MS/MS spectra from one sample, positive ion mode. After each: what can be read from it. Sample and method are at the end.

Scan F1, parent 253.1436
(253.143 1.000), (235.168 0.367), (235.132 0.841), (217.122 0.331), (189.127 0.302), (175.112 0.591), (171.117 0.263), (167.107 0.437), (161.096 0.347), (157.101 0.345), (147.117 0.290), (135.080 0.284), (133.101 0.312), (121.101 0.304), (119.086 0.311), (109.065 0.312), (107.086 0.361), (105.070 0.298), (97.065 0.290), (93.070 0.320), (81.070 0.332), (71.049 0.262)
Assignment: Composition C14H21O4+; not identified further. Observed at 2.4 min.
Fragment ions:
  253.143 = precursor
  217.122 = C14H17O2+ (loss of 2 H2O)
  189.127 = C13H17O+ (loss of CH2O2 + H2O)
  175.112 = C12H15O+ (loss of C2H6O3)
  171.117 = C13H15+ (loss of CH6O4)
  167.107 = C10H15O2+ (loss of C4H6O2)
  161.096 = C11H13O+ (loss of C3H8O3)
  157.101 = C12H13+ (loss of C2H8O4)
  135.080 = C9H11O+
  119.086 = C9H11+
  109.065 = C7H9O+
  107.086 = C8H11+
  105.070 = C8H9+
  97.065 = C6H9O+
  93.070 = C7H9+
  81.070 = C6H9+
  71.049 = C4H7O+

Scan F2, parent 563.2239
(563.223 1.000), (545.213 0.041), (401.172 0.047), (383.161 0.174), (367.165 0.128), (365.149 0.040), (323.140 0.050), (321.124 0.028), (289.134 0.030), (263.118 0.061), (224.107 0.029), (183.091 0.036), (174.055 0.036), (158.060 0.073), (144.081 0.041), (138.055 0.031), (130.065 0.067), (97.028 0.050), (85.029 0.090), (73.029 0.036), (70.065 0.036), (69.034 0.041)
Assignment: Likely formula C27H34N2O11 ([M+H]+, ion C27H35N2O11+). Observed at 2.5 min.
Fragment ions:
  563.223 = precursor
  545.213 = C27H33N2O10+ (loss of H2O)
  401.172 = C21H25N2O6+
  383.161 = C21H23N2O5+
  367.165 = C21H23N2O4+
  365.149 = C21H21N2O4+
  323.140 = C19H19N2O3+
  321.124 = C19H17N2O3+
  289.134 = C19H17N2O+
  263.118 = C17H15N2O+
  224.107 = C15H14NO+
  183.091 = C12H11N2+
  174.055 = C10H8NO2+
  158.060 = C10H8NO+
  144.081 = C10H10N+
  138.055 = C7H8NO2+
  130.065 = C9H8N+
  97.028 = C5H5O2+
  85.029 = C4H5O2+
  73.029 = C3H5O2+
  70.065 = C4H8N+
  69.034 = C4H5O+

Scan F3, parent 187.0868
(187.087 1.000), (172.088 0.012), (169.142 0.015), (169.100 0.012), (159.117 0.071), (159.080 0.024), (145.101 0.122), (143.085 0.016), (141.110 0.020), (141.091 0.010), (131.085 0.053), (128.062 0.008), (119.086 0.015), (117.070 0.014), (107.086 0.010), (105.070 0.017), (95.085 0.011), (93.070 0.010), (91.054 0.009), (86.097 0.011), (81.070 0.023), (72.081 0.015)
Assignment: Tentative composition C11H11N2O+. This ion alone may not settle the call. Observed at 2.7 min.

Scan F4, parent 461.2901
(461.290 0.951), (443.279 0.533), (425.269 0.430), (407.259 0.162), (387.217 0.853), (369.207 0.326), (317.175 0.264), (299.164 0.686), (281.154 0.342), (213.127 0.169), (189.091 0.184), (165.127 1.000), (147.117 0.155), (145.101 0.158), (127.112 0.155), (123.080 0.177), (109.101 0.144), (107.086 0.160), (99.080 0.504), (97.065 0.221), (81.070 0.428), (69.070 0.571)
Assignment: Mass differences fit H2O to 443.279, 2 H2O to 425.269, 3 H2O to 407.259. Small ions: 165.127 C11H17O+, 127.112 C8H15O+, 123.080 C8H11O+, 109.101 C8H13+, 107.086 C8H11+, 99.080 C6H11O+, 97.065 C6H9O+, 81.070 C6H9+, 69.070 C5H9+. Observed at 2.7 min.

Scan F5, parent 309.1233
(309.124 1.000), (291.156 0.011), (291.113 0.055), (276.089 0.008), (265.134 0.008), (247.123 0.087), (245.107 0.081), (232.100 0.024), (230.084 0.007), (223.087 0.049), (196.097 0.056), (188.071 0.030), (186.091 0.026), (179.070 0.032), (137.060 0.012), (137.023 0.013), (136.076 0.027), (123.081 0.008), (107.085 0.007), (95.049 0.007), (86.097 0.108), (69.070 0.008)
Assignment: Likely formula C18H16N2O3 ([M+H]+, ion C18H17N2O3+). A better scan would help confirm this. Observed at 2.7 min.
Fragment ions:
  309.124 = precursor
  291.113 = C18H15N2O2+ (loss of H2O)
  265.134 = C17H17N2O+ (loss of CO2)
  247.123 = C17H15N2+ (loss of CH2O3)
  245.107 = C17H13N2+ (loss of CH2O2 + H2O)
  232.100 = C16H12N2+•
  223.087 = C14H11N2O+ (loss of C4H6O2)
  188.071 = C11H10NO2+
  186.091 = C12H12NO+
  179.070 = C10H11O3+
  137.060 = C8H9O2+
  137.023 = C7H5O3+
  136.076 = C8H10NO+
  123.081 = C8H11O+
  107.085 = C8H11+
  95.049 = C6H7O+
  69.070 = C5H9+

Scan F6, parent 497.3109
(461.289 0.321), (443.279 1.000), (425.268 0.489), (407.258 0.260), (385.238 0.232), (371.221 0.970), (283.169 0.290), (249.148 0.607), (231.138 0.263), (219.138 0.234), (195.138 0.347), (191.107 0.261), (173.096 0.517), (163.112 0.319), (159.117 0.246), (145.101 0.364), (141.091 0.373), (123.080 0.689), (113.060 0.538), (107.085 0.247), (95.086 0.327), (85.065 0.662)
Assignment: Likely formula C27H44O8 ([M+H]+, ion C27H45O8+). Class: Steroids and steroid derivatives. Observed at 2.8 min.
Fragment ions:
  461.289 = C27H41O6+ (loss of 2 H2O)
  443.279 = C27H39O5+ (loss of 3 H2O)
  425.268 = C27H37O4+ (loss of H8O4)
  407.258 = C27H35O3+ (loss of H10O5)
  385.238 = C24H33O4+
  249.148 = C15H21O3+
  231.138 = C15H19O2+
  219.138 = C14H19O2+
  195.138 = C12H19O2+
  191.107 = C12H15O2+
  173.096 = C12H13O+
  163.112 = C11H15O+
  141.091 = C8H13O2+
  123.080 = C8H11O+
  113.060 = C6H9O2+
  107.085 = C8H11+
  95.086 = C7H11+
  85.065 = C5H9O+
Chance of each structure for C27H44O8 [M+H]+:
  CC(O)(CO)CCC(O)C(C)(O)C1CCC2(O)C3=C(CCC12C)C1(C)CC(O)C(O)CC1C(=O)C3, p=0.19
  CC(C(O)CCC(C)(O)C(O)O)C1CCC2(O)C3=CC(=O)C4CC(O)C(O)CC4(C)C3CCC12C, p=0.04
  not listed, p=0.77

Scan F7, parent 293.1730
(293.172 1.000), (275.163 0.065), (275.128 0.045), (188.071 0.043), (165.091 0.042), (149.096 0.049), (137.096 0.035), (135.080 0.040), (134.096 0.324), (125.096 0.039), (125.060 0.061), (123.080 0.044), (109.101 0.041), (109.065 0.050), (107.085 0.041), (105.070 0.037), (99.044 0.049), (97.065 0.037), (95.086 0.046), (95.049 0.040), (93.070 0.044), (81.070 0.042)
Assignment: Mass differences fit H2O to 275.163. Small ions: 165.091 C10H13O2+, 149.096 C10H13O+, 137.096 C9H13O+, 135.080 C9H11O+, 134.096 C9H12N+, 125.096 C8H13O+, 125.060 C7H9O2+, 123.080 C8H11O+, 109.101 C8H13+, 109.065 C7H9O+, 107.085 C8H11+, 105.070 C8H9+, 99.044 C5H7O2+, 97.065 C6H9O+, 95.086 C7H11+, 95.049 C6H7O+, 93.070 C7H9+, 81.070 C6H9+. Observed at 2.8 min.

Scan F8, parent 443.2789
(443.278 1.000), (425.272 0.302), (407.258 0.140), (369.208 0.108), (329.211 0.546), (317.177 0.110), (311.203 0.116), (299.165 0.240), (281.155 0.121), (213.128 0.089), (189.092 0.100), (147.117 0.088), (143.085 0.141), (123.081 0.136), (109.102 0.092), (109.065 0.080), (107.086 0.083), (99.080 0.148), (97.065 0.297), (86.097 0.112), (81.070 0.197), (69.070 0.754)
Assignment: Mass differences fit 2 H2O to 407.258. Small ions: 143.085 C11H11+, 123.081 C8H11O+, 109.102 C8H13+, 109.065 C7H9O+, 107.086 C8H11+, 99.080 C6H11O+, 97.065 C6H9O+, 86.097 C5H12N+, 81.070 C6H9+, 69.070 C5H9+. Observed at 2.9 min.

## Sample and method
Source given for the study: environmental samples
Acquired on: Q Exactive
Method: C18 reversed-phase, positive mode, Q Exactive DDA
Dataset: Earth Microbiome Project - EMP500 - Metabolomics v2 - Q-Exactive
